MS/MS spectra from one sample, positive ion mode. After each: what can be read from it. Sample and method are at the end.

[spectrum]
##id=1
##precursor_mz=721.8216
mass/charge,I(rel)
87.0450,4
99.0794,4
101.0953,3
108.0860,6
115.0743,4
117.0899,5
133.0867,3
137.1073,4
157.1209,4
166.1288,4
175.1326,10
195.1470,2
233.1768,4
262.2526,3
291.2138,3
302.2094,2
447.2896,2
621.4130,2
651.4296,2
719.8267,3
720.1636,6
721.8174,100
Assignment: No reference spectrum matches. No formula scored well. Fragments with one fitting formula: 137.1073 C8H13N2+. Observed at 9.1 min.

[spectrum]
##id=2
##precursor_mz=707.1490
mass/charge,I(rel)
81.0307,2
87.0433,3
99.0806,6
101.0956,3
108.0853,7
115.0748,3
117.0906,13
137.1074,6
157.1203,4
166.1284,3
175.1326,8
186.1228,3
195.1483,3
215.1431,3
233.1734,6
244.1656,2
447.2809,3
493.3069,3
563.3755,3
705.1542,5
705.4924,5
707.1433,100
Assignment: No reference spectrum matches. No formula scored well. Fragments with one fitting formula: 137.1074 C8H13N2+, 117.0906 C6H13O2+, 115.0748 C6H11O2+, 101.0956 C6H13O+, 99.0806 C6H11O+. Observed at 9.1 min.

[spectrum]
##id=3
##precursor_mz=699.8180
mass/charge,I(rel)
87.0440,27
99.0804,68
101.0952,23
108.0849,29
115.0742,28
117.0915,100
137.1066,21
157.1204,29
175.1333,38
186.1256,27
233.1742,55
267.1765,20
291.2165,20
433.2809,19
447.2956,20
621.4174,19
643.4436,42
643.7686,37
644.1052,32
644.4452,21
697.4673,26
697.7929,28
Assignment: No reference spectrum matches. No formula scored well. Fragments with one fitting formula: 137.1066 C8H13N2+, 99.0804 C6H11O+, 87.0440 C4H7O2+. Observed at 9.1 min.

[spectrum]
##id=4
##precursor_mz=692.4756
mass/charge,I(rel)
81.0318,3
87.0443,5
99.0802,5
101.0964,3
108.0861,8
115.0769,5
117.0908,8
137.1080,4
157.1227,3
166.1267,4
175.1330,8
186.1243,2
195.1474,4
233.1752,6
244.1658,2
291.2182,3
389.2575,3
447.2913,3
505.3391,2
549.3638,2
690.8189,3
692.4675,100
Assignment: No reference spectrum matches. No formula scored well. Fragments with one fitting formula: 117.0908 C6H13O2+, 99.0802 C6H11O+, 87.0443 C4H7O2+. Observed at 9.1 min.

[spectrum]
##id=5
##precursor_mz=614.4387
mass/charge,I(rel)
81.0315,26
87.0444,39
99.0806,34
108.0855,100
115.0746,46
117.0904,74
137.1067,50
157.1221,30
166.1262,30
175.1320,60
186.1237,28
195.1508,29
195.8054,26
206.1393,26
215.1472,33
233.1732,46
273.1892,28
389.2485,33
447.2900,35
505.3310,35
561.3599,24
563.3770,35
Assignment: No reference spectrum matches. No formula scored well. Fragments with one fitting formula: 157.1221 C9H17O2+, 137.1067 C8H13N2+, 117.0904 C6H13O2+, 115.0746 C6H11O2+, 99.0806 C6H11O+. Observed at 9.1 min.

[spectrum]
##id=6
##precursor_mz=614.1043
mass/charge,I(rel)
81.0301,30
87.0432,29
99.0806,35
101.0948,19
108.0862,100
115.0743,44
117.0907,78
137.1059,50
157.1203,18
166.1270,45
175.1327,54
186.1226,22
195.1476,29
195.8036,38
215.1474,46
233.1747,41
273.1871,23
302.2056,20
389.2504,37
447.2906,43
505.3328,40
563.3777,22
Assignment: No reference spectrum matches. No formula scored well. Fragments with one fitting formula: 117.0907 C6H13O2+, 99.0806 C6H11O+. Observed at 9.2 min.

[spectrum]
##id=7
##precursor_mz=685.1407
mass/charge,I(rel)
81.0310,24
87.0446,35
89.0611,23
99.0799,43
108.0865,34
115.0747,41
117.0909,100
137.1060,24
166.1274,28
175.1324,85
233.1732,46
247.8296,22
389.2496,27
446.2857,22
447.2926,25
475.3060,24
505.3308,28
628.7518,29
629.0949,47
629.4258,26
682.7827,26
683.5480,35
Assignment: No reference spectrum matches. No formula scored well. Fragments with one fitting formula: 117.0909 C6H13O2+, 115.0747 C6H11O2+, 99.0799 C6H11O+. Observed at 9.2 min.

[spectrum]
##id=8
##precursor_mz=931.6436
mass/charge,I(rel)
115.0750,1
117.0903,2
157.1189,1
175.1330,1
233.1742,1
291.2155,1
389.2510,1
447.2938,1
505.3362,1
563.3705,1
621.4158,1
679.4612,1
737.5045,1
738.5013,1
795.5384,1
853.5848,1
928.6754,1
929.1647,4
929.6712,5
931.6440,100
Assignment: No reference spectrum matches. No formula scored well. Fragments with one fitting formula: 117.0903 C6H13O2+, 115.0750 C6H11O2+. Observed at 9.2 min.

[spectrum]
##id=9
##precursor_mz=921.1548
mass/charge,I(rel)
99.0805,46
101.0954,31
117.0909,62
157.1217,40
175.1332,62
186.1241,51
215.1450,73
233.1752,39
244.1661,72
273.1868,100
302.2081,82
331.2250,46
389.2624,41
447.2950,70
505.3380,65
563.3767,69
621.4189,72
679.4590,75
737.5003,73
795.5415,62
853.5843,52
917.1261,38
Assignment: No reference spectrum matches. No formula scored well. Fragments with one fitting formula: 157.1217 C9H17O2+, 117.0909 C6H13O2+, 101.0954 C6H13O+, 99.0805 C6H11O+. Observed at 9.2 min.

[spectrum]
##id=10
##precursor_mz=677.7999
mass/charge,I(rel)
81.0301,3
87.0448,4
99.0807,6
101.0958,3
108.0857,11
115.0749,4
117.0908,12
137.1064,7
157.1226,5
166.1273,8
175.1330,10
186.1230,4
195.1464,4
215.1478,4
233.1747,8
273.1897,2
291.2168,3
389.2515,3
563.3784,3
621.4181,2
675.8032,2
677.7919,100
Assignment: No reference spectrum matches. No formula scored well. Fragments with one fitting formula: 117.0908 C6H13O2+, 115.0749 C6H11O2+, 101.0958 C6H13O+, 99.0807 C6H11O+. Observed at 9.2 min.

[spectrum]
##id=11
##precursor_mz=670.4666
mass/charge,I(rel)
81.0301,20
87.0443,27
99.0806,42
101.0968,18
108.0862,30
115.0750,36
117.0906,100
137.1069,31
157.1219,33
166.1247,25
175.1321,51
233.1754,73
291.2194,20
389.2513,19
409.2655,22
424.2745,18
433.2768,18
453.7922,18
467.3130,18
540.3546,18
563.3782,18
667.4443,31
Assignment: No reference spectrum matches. No formula scored well. Fragments with one fitting formula: 157.1219 C9H17O2+, 137.1069 C8H13N2+, 117.0906 C6H13O2+, 115.0750 C6H11O2+, 99.0806 C6H11O+, 87.0443 C4H7O2+. Observed at 9.2 min.

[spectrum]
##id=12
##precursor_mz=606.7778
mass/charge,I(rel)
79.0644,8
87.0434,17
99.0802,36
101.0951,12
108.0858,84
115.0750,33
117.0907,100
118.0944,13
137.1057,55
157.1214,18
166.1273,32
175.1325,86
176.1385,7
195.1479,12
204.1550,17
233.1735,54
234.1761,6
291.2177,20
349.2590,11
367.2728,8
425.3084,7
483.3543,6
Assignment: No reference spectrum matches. No formula scored well. Fragments with one fitting formula: 157.1214 C9H17O2+, 117.0907 C6H13O2+, 115.0750 C6H11O2+, 99.0802 C6H11O+, 87.0434 C4H7O2+. Observed at 9.2 min.

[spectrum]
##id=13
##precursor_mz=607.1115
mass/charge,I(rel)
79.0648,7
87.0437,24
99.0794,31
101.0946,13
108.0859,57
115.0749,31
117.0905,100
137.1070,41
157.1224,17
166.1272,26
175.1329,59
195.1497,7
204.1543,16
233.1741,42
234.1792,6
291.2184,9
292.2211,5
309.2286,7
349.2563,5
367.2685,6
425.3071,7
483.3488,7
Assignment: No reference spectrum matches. No formula scored well. Fragments with one fitting formula: 137.1070 C8H13N2+, 117.0905 C6H13O2+, 115.0749 C6H11O2+, 87.0437 C4H7O2+. Observed at 9.2 min.

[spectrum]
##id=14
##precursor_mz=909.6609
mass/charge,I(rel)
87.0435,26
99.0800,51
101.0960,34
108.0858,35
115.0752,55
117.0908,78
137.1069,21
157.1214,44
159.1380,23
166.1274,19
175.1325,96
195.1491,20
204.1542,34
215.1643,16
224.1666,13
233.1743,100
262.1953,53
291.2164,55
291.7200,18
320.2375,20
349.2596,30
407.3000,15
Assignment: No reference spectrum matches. No formula scored well. Fragments with one fitting formula: 159.1380 C9H19O2+, 157.1214 C9H17O2+, 137.1069 C8H13N2+, 117.0908 C6H13O2+, 115.0752 C6H11O2+, 101.0960 C6H13O+, 99.0800 C6H11O+, 87.0435 C4H7O2+. Observed at 9.2 min.

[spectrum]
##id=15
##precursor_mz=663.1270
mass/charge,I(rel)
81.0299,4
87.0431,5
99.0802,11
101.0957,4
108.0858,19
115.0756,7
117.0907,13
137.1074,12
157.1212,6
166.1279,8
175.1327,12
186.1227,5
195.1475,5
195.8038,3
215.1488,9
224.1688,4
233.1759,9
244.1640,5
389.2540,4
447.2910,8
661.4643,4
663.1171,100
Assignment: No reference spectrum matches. No formula scored well. Fragments with one fitting formula: 137.1074 C8H13N2+, 117.0907 C6H13O2+, 115.0756 C6H11O2+, 101.0957 C6H13O+, 99.0802 C6H11O+. Observed at 9.2 min.

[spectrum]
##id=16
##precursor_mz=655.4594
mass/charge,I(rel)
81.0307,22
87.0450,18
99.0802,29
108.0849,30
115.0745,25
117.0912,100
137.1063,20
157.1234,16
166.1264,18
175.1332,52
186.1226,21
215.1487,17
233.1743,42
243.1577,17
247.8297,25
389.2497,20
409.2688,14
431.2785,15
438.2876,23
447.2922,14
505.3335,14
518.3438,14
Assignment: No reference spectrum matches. No formula scored well. Fragments with one fitting formula: 99.0802 C6H11O+. Observed at 9.3 min.

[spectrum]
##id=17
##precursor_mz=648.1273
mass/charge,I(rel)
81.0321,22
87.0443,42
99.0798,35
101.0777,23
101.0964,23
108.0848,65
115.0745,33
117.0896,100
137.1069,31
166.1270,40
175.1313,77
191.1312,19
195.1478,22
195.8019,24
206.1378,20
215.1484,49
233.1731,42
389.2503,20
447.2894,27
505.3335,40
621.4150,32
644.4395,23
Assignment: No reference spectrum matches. No formula scored well. Fragments with one fitting formula: 137.1069 C8H13N2+, 99.0798 C6H11O+, 87.0443 C4H7O2+. Observed at 9.3 min.

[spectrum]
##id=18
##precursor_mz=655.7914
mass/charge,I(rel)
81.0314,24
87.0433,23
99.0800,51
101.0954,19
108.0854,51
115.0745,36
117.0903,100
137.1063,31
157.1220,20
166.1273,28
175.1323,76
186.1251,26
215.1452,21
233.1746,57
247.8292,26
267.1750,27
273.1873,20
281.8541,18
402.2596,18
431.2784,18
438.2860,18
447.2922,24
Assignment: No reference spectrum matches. No formula scored well. Fragments with one fitting formula: 157.1220 C9H17O2+, 117.0903 C6H13O2+, 101.0954 C6H13O+, 99.0800 C6H11O+. Observed at 9.3 min.

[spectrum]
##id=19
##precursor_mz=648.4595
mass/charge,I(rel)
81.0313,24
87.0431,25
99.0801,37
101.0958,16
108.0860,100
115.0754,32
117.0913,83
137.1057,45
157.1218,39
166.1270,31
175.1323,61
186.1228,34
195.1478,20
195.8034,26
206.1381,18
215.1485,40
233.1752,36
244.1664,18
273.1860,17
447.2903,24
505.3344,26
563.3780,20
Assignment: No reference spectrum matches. No formula scored well. Fragments with one fitting formula: 157.1218 C9H17O2+, 115.0754 C6H11O2+, 101.0958 C6H13O+, 99.0801 C6H11O+. Observed at 9.3 min.

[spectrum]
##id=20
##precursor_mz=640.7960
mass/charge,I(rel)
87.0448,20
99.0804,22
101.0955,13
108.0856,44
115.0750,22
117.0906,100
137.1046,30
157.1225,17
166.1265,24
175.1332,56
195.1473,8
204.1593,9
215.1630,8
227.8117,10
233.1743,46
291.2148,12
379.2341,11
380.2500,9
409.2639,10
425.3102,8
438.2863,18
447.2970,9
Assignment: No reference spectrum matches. No formula scored well. Fragments with one fitting formula: 117.0906 C6H13O2+, 115.0750 C6H11O2+, 101.0955 C6H13O+, 99.0804 C6H11O+. Observed at 9.3 min.

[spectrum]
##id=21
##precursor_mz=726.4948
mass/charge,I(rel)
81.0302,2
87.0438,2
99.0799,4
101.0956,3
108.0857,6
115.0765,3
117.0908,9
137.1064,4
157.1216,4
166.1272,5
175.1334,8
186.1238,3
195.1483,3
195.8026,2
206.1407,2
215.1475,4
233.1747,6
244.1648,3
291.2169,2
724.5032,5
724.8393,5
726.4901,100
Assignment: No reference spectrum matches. No formula scored well. Fragments with one fitting formula: 157.1216 C9H17O2+, 117.0908 C6H13O2+, 101.0956 C6H13O+, 99.0799 C6H11O+, 87.0438 C4H7O2+. Observed at 9.3 min.

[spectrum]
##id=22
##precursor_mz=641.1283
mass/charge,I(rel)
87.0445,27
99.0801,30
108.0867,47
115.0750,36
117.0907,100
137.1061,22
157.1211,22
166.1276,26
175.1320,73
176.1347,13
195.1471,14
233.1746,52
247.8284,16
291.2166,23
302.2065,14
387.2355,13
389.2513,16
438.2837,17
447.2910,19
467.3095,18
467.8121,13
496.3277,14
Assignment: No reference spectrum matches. No formula scored well. Fragments with one fitting formula: 117.0907 C6H13O2+, 115.0750 C6H11O2+, 99.0801 C6H11O+. Observed at 9.3 min.
